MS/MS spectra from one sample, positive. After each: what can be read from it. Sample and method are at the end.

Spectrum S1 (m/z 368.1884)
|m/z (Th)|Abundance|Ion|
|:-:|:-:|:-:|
|368.190|24|precursor|
|322.182|40|C18H28NO2S+ (loss of CH2O2)|
|308.165|55||
|169.097|17||
|149.022|43|C8H5O3+|
|145.099|26||
|133.101|17|C10H13+|
|132.011|100|C4H6NO2S+|
|116.070|26|C5H10NO2+|
|91.055|21|C7H7+|
Result: Ion formula probably C19H30NO4S+. RT 399 s.

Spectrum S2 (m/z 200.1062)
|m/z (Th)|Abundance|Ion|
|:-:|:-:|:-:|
|200.107|41|precursor|
|185.083|10|C12H11NO+•|
|155.081|6||
|129.072|5||
|110.055|12||
|109.051|100|C6H7NO+•|
|108.042|14||
|107.071|15||
|106.066|8||
|78.062|5||
Result: Ion C13H14NO+, likely [M+H]+ of C13H13NO; structure open. Likely class: Benzene and substituted derivatives. This scan alone may not settle the call. RT 411 s.

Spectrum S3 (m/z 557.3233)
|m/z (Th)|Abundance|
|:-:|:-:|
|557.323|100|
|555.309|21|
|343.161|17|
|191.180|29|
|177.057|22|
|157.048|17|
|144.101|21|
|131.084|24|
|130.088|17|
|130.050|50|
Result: By mass alone: 144.101 C7H14NO2+, 130.050 C5H8NO3+. RT 422 s.

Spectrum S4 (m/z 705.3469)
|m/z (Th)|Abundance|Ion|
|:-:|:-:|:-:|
|592.321|20||
|591.318|55||
|580.265|13||
|578.248|23|C31H36N3O8+|
|455.178|15|C19H27N4O9+|
|415.185|22|C22H27N2O6+|
|344.166|30||
|343.164|100|C19H23N2O4+|
|292.117|30|C15H18NO5+|
|290.102|40|C15H16NO5+|
Result: Ion C38H49N4O9+, likely [M+H]+ of C38H48N4O9; structure open. Likely class: Tetrapyrroles and derivatives. Another ion of the same compound would help confirm this. RT 407 s.

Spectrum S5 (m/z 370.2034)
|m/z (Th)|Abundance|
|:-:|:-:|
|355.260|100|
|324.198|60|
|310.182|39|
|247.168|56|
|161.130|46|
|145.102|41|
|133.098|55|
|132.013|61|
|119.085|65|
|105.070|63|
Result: Ion formula probably C19H32NO4S+. This scan alone may not settle the call. RT 422 s.

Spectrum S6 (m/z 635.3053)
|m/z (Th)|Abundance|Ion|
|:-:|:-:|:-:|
|511.229|9||
|510.224|17||
|346.147|33||
|345.144|100|C18H21N2O5+|
|343.126|7||
|301.151|12||
|289.159|6|C21H21O+|
|271.149|7|C9H23N2O7+|
|181.108|6|C8H13N4O+|
|180.101|24|C10H14NO2+|
Result: Ion C34H43N4O8+, likely [M+H]+ of C34H42N4O8; structure open. RT 420 s.

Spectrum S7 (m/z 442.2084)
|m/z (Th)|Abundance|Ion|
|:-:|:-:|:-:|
|442.209|100|precursor|
|318.129|20||
|317.125|43|C18H18N2NaO2+|
|315.161|21|C22H21NO+•|
|313.152|22|C16H22N2NaO3+|
|263.081|33|C16H11N2O2+|
|202.085|31|C12H12NO2+|
|189.074|39||
|188.068|23|C9H11NNaO2+|
|167.055|31||
Result: Ion formula probably C25H29N3NaO3+. This scan alone may not settle the call. RT 414 s.

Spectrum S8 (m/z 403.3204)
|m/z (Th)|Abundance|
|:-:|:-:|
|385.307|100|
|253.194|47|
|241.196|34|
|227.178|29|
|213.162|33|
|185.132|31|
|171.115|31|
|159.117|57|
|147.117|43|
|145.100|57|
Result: Ion formula C26H43O3+; adduct and structure open. This scan alone may not settle the call. RT 413 s.

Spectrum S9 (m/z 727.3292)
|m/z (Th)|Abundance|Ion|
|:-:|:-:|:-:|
|614.305|29||
|613.299|100||
|490.225|24||
|437.165|68|C19H25N4O8+|
|365.145|52||
|343.157|21|C12H24N4NaO6+|
|313.144|20|C20H17N4+|
|313.087|36||
|271.144|18||
|215.136|19|C8H20N2NaO3+|
Result: Ion C38H48N4NaO9+, likely [M+Na]+ of C38H48N4O9; structure open. Likely class: Tetrapyrroles and derivatives. This scan alone may not settle the call. RT 403 s.

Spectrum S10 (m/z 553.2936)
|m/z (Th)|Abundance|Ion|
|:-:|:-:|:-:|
|553.293|100|precursor|
|447.242|11|C25H37NO4S+•|
|424.249|10|C23H38NO4S+|
|331.189|33|C20H27O4+|
|274.110|11|C12H20NO4S+|
|187.148|11|C14H19+|
|145.100|13|C11H13+|
|144.102|16|C7H14NO2+|
|131.086|16|C10H11+|
|130.087|28||
Result: Ion formula probably C28H45N2O7S+. Another ion of the same compound would help confirm this. RT 403 s.

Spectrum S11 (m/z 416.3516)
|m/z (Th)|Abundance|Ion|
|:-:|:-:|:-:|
|416.351|100|precursor|
|399.342|9||
|398.341|18|C27H44NO+ (loss of H2O)|
|274.225|5||
|273.220|22|C19H29O+|
|255.211|18|C19H27+|
|161.132|24|C12H17+|
|159.117|7|C12H15+|
|147.117|3|C11H15+|
|105.069|3|C8H9+|
Result: Likely Tomatidine, CC1CCC2(NC1)OC1CC3C4CCC5CC(O)CCC5(C)C4CCC3(C)C1C2C (C27H45NO2, [M+H]+). Likely class: Steroids and steroid derivatives. RT 407 s.
Ranked candidates for C27H45NO2 [M+H]+: 86% Tomatidine, CC1CCC2(NC1)OC1CC3C4CCC5CC(O)CCC5(C)C4CCC3(C)C1C2C | 14% none of these

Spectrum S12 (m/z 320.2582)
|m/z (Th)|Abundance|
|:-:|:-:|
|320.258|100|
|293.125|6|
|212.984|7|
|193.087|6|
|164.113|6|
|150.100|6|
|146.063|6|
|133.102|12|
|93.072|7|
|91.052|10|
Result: Ion formula probably C20H34NO2+. RT 402 s.

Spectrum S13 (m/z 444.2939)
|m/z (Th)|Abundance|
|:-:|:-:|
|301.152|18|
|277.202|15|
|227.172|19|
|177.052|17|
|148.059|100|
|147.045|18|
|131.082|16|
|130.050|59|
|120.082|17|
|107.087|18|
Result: Ion formula probably C23H42NO7+. This scan alone may not settle the call. RT 406 s.

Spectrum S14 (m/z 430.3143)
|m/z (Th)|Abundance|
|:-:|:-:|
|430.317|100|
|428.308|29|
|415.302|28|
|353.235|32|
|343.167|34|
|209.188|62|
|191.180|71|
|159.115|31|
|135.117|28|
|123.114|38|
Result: Ion formula probably C23H44NO6+. This scan alone may not settle the call. Much of the strong signal is not assigned to this ion. RT 409 s.

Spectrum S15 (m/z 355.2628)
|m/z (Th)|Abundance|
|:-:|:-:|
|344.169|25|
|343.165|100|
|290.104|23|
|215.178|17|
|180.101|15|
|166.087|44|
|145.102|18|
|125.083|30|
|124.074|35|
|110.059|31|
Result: Ion formula probably C24H35O2+. Much of the strong signal is not assigned to this ion. RT 399 s.

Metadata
The study covers: Homo sapiens, Rattus norvegicus
MS platform: maXis
Preparation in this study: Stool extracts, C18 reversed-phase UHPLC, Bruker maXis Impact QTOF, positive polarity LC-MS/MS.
Material: stool
Method: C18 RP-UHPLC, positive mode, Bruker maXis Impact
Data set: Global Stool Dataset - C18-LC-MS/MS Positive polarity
